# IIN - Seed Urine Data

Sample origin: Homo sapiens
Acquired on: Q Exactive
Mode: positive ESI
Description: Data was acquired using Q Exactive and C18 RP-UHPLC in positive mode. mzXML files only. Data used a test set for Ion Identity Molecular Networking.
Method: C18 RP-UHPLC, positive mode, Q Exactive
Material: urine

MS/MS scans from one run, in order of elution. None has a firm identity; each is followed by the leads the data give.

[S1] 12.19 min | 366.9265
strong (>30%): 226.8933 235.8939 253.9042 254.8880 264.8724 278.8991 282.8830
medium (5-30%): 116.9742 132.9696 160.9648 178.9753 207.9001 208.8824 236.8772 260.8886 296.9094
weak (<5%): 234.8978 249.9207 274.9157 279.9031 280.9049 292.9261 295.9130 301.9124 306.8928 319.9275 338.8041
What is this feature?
Reads as inorganic or metal-containing ion. (p = 0.80)

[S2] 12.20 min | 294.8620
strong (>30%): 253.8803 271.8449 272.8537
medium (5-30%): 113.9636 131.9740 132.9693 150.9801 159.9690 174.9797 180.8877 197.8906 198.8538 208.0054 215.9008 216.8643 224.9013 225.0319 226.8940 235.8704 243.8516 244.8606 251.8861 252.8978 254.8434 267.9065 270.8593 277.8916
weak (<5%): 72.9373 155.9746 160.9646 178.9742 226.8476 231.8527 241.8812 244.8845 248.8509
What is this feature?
Reads as inorganic or metal-containing ion. (p = 0.80)

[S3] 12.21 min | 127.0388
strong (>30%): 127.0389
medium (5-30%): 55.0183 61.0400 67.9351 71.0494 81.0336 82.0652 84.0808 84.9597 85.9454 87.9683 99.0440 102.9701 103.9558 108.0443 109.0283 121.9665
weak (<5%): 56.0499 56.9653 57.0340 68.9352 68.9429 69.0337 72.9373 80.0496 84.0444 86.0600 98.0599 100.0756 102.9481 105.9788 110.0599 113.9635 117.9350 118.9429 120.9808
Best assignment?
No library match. No formula scored well. Mass differences fit H2O to 109.0283, CO to 99.0440, CH2O2 to 81.0336. Fragments with one fitting formula: 109.0283 C6H5O2+, 99.0440 C5H7O2+, 81.0336 C5H5O+, 71.0494 C4H7O+, 69.0337 C4H5O+, 57.0340 C3H5O+, 55.0183 C3H3O+.
